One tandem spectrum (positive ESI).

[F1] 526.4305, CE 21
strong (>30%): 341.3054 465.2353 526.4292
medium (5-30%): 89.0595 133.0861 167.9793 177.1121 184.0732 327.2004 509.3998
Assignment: Ion formula probably C27H60NO8+. A better scan would help confirm this. The spectrum may be mixed. Retention 5.1 min.

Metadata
Organism or sample type: Homo sapiens; human cytomegalovirus
Instrument: Thermo Orbitrap Exploris 240
Preparation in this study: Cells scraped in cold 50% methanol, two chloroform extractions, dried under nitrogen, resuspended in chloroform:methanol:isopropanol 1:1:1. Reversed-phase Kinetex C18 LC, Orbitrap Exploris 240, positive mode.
Material: cultured primary fibroblast cells
Strain: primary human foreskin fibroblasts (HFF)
Treatment: HCMV infection with vehicle (water)
Time: 72 hours post infection
Method: positive mode, reversed phase C18
Dataset: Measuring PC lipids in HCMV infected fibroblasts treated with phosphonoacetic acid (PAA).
